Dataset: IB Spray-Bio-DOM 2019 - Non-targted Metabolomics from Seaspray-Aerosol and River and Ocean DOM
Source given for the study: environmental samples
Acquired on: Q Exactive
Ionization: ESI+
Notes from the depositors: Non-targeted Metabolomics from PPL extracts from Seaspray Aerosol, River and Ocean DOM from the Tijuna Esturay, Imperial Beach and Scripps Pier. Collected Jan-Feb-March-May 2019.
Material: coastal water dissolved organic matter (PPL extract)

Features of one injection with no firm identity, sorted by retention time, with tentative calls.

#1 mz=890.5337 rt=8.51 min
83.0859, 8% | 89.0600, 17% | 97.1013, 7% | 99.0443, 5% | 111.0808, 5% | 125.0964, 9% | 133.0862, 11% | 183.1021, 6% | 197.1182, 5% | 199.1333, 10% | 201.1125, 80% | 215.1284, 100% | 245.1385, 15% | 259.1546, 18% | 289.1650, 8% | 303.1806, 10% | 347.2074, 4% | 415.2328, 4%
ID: Best ion formula, uncertain: C41H80NO19+.
Ranked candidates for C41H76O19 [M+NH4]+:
  O=C(O)CCCCCCCC(=O)OCCOCCOCCOCCOCCOCCOCCOCCOCCOCCOCCOCCOC(=O)CCCCCCC(=O)O (in silico) (0.13)
  none of these (0.87)
Annotated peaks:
  m/z 83.0859 C6H11+
  m/z 89.0600 C4H9O2+
  m/z 97.1013 C7H13+
  m/z 99.0443 C5H7O2+
  m/z 111.0808 C7H11O+
  m/z 125.0964 C8H13O+
  m/z 183.1021 C10H15O3+
  m/z 197.1182 C11H17O3+
  m/z 199.1333 C11H19O3+
  m/z 201.1125 C10H17O4+
  m/z 215.1284 C11H19O4+
  m/z 245.1385 C12H21O5+
  m/z 259.1546 C13H23O5+
  m/z 289.1650 C14H25O6+
  m/z 303.1806 C15H27O6+
  m/z 347.2074 C17H31O7+
  m/z 415.2328 C21H35O8+

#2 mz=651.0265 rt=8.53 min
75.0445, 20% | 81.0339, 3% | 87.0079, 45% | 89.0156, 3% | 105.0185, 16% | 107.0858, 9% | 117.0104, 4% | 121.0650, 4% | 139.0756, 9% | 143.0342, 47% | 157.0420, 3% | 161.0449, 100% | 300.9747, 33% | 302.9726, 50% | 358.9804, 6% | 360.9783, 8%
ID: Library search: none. Formula: undetermined. Low-mass fragments fit 161.0449 C6H9O5+, 143.0342 C6H7O4+, 139.0756 C8H11O2+, 107.0858 C8H11+, 105.0185 C3H5O4+, 87.0079 C3H3O3+, 75.0445 C3H7O2+.

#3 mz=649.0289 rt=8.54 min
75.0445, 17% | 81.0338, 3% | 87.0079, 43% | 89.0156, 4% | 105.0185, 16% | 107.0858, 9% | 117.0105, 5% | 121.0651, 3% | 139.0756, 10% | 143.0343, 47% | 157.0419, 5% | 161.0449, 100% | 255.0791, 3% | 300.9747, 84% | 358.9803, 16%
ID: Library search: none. Formula: undetermined. Low-mass fragments fit 161.0449 C6H9O5+, 143.0343 C6H7O4+, 139.0756 C8H11O2+, 107.0858 C8H11+, 105.0185 C3H5O4+, 87.0079 C3H3O3+, 75.0445 C3H7O2+.

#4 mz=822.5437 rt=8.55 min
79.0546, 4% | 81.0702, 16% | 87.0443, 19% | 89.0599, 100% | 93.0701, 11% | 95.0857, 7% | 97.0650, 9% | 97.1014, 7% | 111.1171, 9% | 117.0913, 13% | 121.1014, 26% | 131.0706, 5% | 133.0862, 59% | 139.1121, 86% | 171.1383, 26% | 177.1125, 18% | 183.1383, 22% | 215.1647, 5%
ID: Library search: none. Formula: undetermined. Low-mass fragments fit 171.1383 C10H19O2+, 139.1121 C9H15O+, 131.0706 C6H11O3+, 121.1014 C9H13+, 117.0913 C6H13O2+, 111.1171 C8H15+, 97.1014 C7H13+, 97.0650 C6H9O+, 95.0857 C7H11+, 93.0701 C7H9+, 89.0599 C4H9O2+, 87.0443 C4H7O2+, 81.0702 C6H9+.

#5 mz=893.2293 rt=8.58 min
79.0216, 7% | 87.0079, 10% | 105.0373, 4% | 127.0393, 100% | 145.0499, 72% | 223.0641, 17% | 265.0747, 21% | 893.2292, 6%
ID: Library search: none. Formula: undetermined. Low-mass fragments fit 145.0499 C6H9O4+, 127.0393 C6H7O3+, 87.0079 C3H3O3+.

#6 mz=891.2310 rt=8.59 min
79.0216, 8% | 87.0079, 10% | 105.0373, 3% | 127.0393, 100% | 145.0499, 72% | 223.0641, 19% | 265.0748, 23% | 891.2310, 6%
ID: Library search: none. Formula: undetermined. Low-mass fragments fit 145.0499 C6H9O4+, 127.0393 C6H7O3+, 87.0079 C3H3O3+.

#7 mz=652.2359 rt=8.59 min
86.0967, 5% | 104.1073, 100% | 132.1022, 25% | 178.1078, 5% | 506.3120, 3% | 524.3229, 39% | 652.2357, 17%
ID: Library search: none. Formula: undetermined. Low-mass fragments fit 132.1022 C6H14NO2+, 104.1073 C5H14NO+.

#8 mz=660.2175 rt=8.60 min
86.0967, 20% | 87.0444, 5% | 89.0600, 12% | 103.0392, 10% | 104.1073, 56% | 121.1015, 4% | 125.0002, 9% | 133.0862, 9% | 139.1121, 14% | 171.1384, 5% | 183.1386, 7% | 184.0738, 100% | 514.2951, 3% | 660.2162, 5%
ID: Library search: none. Formula candidates: C32H35N3NaO11+ (score 0.35, explains 94%). Low-mass fragments fit 139.1121 C9H15O+, 104.1073 C5H14NO+, 103.0392 C4H7O3+, 89.0600 C4H9O2+, 87.0444 C4H7O2+, 86.0967 C5H12N+.

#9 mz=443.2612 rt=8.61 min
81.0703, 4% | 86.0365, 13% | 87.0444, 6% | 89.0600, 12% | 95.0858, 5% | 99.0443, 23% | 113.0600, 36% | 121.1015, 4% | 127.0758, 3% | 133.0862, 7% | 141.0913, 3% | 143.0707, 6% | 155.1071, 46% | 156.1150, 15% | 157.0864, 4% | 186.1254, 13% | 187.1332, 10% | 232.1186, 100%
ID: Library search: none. Formula: undetermined. Low-mass fragments fit 155.1071 C9H15O2+, 143.0707 C7H11O3+, 113.0600 C6H9O2+, 99.0443 C5H7O2+, 89.0600 C4H9O2+, 87.0444 C4H7O2+.

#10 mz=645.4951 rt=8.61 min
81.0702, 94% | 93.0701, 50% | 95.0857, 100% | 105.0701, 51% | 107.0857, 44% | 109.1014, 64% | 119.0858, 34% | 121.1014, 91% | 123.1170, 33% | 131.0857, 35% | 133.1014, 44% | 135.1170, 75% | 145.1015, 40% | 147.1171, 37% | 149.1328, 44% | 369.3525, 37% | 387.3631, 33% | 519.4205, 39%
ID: Best ion formula, uncertain: C36H69O9+. This ion alone may not settle the call.
Annotated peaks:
  m/z 81.0702 C6H9+
  m/z 93.0701 C7H9+
  m/z 95.0857 C7H11+
  m/z 105.0701 C8H9+
  m/z 107.0857 C8H11+
  m/z 109.1014 C8H13+
  m/z 119.0858 C9H11+
  m/z 121.1014 C9H13+
  m/z 123.1170 C9H15+
  m/z 131.0857 C10H11+
  m/z 135.1170 C10H15+
  m/z 145.1015 C11H13+
  m/z 147.1171 C11H15+
  m/z 149.1328 C11H17+

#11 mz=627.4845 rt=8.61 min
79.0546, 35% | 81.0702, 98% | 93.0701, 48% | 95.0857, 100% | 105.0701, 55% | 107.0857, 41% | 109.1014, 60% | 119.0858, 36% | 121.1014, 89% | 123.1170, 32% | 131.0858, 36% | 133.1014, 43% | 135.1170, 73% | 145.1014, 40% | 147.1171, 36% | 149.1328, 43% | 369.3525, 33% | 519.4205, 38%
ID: C36H67O8+; most likely C36H66O8 as [M+H]+. No structure assigned.
Annotated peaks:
  m/z 79.0546 C6H7+
  m/z 81.0702 C6H9+
  m/z 93.0701 C7H9+
  m/z 95.0857 C7H11+
  m/z 105.0701 C8H9+
  m/z 107.0857 C8H11+
  m/z 109.1014 C8H13+
  m/z 119.0858 C9H11+
  m/z 121.1014 C9H13+
  m/z 123.1170 C9H15+
  m/z 131.0858 C10H11+
  m/z 135.1170 C10H15+
  m/z 145.1014 C11H13+
  m/z 147.1171 C11H15+
  m/z 149.1328 C11H17+

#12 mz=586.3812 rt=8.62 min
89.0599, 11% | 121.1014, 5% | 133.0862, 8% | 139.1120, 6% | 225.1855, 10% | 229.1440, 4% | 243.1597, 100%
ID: C27H56NO12+; most likely C27H52O12 as [M+NH4]+. No structure assigned.
Annotated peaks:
  m/z 89.0599 C4H9O2+
  m/z 121.1014 C9H13+
  m/z 139.1120 C9H15O+
  m/z 225.1855 C14H25O2+
  m/z 229.1440 C12H21O4+
  m/z 243.1597 C13H23O4+

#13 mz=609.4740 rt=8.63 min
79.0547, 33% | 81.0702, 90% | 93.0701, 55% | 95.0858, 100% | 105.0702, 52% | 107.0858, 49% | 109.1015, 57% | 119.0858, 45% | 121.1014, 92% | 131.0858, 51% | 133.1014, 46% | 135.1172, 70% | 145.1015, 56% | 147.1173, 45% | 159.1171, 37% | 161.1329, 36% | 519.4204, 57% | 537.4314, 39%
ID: Best ion formula, uncertain: C36H65O7+.
Annotated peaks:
  m/z 79.0547 C6H7+
  m/z 81.0702 C6H9+
  m/z 93.0701 C7H9+
  m/z 95.0858 C7H11+
  m/z 105.0702 C8H9+
  m/z 107.0858 C8H11+
  m/z 109.1015 C8H13+
  m/z 119.0858 C9H11+
  m/z 121.1014 C9H13+
  m/z 131.0858 C10H11+
  m/z 135.1172 C10H15+
  m/z 145.1015 C11H13+
  m/z 147.1173 C11H15+
  m/z 159.1171 C12H15+
  m/z 161.1329 C12H17+
  m/z 519.4204 C36H55O2+
  m/z 537.4314 C36H57O3+

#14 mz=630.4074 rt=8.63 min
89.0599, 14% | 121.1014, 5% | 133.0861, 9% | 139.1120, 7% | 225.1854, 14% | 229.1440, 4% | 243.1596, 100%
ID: C29H60NO13+; most likely C29H56O13 as [M+NH4]+. No structure assigned.
Annotated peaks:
  m/z 89.0599 C4H9O2+
  m/z 121.1014 C9H13+
  m/z 139.1120 C9H15O+
  m/z 225.1854 C14H25O2+
  m/z 229.1440 C12H21O4+
  m/z 243.1596 C13H23O4+

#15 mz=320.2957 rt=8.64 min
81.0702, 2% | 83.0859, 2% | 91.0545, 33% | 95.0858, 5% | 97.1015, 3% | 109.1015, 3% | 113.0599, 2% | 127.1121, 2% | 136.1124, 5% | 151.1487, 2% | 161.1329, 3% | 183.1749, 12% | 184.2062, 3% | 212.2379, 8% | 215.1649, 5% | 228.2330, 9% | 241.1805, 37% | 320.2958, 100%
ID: C21H38NO+; most likely C21H38NO as [M]+. No structure assigned.
Annotated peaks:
  m/z 81.0702 C6H9+
  m/z 83.0859 C6H11+
  m/z 91.0545 C7H7+
  m/z 95.0858 C7H11+
  m/z 97.1015 C7H13+
  m/z 109.1015 C8H13+
  m/z 127.1121 C8H15O+
  m/z 136.1124 C9H14N+
  m/z 151.1487 C11H19+
  m/z 161.1329 C12H17+
  m/z 183.1749 C12H23O+
  m/z 184.2062 C12H26N+
  m/z 212.2379 C14H30N+
  m/z 228.2330 C14H30NO+
  m/z 320.2958 C21H38NO+ precursor

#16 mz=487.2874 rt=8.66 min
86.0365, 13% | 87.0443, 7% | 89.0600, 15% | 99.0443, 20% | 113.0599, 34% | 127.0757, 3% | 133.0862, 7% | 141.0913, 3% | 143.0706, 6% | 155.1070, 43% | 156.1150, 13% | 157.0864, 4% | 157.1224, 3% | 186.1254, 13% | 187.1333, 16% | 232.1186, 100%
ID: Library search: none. Formula: undetermined. Low-mass fragments fit 155.1070 C9H15O2+, 143.0706 C7H11O3+, 113.0599 C6H9O2+, 99.0443 C5H7O2+, 89.0600 C4H9O2+, 87.0443 C4H7O2+.

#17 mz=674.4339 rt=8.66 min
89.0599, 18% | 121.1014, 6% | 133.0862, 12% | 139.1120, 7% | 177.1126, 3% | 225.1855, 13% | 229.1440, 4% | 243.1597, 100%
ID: C31H64NO14+; most likely C31H60O14 as [M+NH4]+. No structure assigned.
Annotated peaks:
  m/z 89.0599 C4H9O2+
  m/z 121.1014 C9H13+
  m/z 139.1120 C9H15O+
  m/z 225.1855 C14H25O2+
  m/z 229.1440 C12H21O4+
  m/z 243.1597 C13H23O4+

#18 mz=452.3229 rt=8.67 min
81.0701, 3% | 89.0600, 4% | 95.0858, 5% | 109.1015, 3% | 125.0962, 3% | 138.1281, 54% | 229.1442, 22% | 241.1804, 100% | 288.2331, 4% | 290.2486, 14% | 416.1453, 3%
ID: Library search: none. Formula candidates: C22H46NO8+ (score 0.74, explains 91%). Assuming C22H46NO8+: fragment formulas: 290.2486 C19H32NO+, 241.1804 C14H25O3+, 229.1442 C12H21O4+, 95.0858 C7H11+, 89.0600 C4H9O2+.

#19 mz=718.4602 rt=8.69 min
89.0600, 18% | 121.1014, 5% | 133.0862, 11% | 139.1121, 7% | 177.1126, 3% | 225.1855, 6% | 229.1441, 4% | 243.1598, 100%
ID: C33H68NO15+; most likely C33H64O15 as [M+NH4]+. No structure assigned.
Annotated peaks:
  m/z 89.0600 C4H9O2+
  m/z 121.1014 C9H13+
  m/z 139.1121 C9H15O+
  m/z 225.1855 C14H25O2+
  m/z 243.1598 C13H23O4+

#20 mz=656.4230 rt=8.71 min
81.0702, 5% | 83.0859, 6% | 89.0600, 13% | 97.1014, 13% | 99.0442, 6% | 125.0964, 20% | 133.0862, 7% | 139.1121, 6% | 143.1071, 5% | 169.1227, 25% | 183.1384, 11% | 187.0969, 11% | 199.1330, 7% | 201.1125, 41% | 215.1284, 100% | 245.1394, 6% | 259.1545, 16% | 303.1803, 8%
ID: Tentatively CCCCCCCCC(=O)OCCOCCOCCOCCOCCOCCOCCOCCOC(=O)CCCCC(=O)O or a related isomer (C31H58O13, [M+NH4]+).
Annotated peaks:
  m/z 81.0702 C6H9+
  m/z 83.0859 C6H11+
  m/z 89.0600 C4H9O2+
  m/z 97.1014 C7H13+
  m/z 99.0442 C5H7O2+
  m/z 125.0964 C8H13O+
  m/z 139.1121 C9H15O+
  m/z 143.1071 C8H15O2+
  m/z 169.1227 C10H17O2+
  m/z 183.1384 C11H19O2+
  m/z 187.0969 C9H15O4+
  m/z 199.1330 C11H19O3+
  m/z 201.1125 C10H17O4+
  m/z 215.1284 C11H19O4+
  m/z 245.1394 C12H21O5+
  m/z 259.1545 C13H23O5+
  m/z 303.1803 C15H27O6+

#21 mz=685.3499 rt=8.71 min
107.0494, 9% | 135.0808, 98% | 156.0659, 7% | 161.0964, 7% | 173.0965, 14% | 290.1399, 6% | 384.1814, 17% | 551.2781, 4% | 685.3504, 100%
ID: C40H49N2O8+; most likely C40H48N2O8 as [M+H]+. No structure assigned.
Ranked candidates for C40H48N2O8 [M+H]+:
  CC(C)(c1ccc(O)cc1)c1ccc(OCC(O)CNC(=O)CCC(=O)NCC(O)COc2ccc(C(C)(C)c3ccc(O)cc3)cc2)cc1 (in silico) (0.22)
  none of these (0.78)
Annotated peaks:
  m/z 107.0494 C7H7O+
  m/z 135.0808 C9H11O+
  m/z 156.0659 C7H10NO3+
  m/z 161.0964 C11H13O+
  m/z 173.0965 C12H13O+
  m/z 290.1399 C16H20NO4+
  m/z 384.1814 C22H26NO5+
  m/z 685.3504 C40H49N2O8+ precursor

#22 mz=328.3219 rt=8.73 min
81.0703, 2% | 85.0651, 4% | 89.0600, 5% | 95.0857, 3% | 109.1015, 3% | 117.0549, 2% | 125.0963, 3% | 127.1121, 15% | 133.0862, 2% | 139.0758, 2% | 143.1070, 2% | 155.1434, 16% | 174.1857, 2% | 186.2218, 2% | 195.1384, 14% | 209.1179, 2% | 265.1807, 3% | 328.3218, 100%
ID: C20H42NO2+; most likely C20H42NO2 as [M]+. No structure assigned. A better scan would help confirm this.
Ranked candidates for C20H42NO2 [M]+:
  CCCCCCCC[N+](C)(C)CCCCCCCCCC(=O)O (in silico) (0.12)
  none of these (0.88)
Annotated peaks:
  m/z 81.0703 C6H9+
  m/z 85.0651 C5H9O+
  m/z 95.0857 C7H11+
  m/z 109.1015 C8H13+
  m/z 125.0963 C8H13O+
  m/z 127.1121 C8H15O+
  m/z 143.1070 C8H15O2+
  m/z 155.1434 C10H19O+
  m/z 174.1857 C10H24NO+
  m/z 186.2218 C12H28N+
  m/z 328.3218 C20H42NO2+ precursor

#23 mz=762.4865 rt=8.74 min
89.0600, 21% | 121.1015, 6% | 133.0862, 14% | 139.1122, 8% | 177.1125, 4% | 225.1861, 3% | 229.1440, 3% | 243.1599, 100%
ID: Best ion formula, uncertain: C35H72NO16+.
Annotated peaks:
  m/z 89.0600 C4H9O2+
  m/z 121.1015 C9H13+
  m/z 139.1122 C9H15O+
  m/z 243.1599 C13H23O4+

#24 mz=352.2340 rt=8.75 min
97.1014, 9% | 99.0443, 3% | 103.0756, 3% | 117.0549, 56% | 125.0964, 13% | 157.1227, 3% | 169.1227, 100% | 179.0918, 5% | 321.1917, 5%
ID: C16H34NO7+; most likely C16H30O7 as [M+NH4]+. No structure assigned.
Annotated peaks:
  m/z 97.1014 C7H13+
  m/z 117.0549 C5H9O3+
  m/z 125.0964 C8H13O+
  m/z 169.1227 C10H17O2+
  m/z 179.0918 C7H15O5+
  m/z 321.1917 C15H29O7+

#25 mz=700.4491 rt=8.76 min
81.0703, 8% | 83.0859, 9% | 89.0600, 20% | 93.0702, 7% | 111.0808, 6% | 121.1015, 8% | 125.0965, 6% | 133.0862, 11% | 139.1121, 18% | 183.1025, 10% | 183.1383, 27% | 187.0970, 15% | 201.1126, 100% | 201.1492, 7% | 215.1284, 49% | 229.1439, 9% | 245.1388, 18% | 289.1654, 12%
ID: Best ion formula, uncertain: C33H66NO14+.
Annotated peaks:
  m/z 81.0703 C6H9+
  m/z 83.0859 C6H11+
  m/z 89.0600 C4H9O2+
  m/z 93.0702 C7H9+
  m/z 111.0808 C7H11O+
  m/z 121.1015 C9H13+
  m/z 125.0965 C8H13O+
  m/z 139.1121 C9H15O+
  m/z 183.1025 C10H15O3+
  m/z 183.1383 C11H19O2+
  m/z 187.0970 C9H15O4+
  m/z 201.1126 C10H17O4+
  m/z 201.1492 C11H21O3+
  m/z 215.1284 C11H19O4+
  m/z 229.1439 C12H21O4+
  m/z 245.1388 C12H21O5+
  m/z 289.1654 C14H25O6+
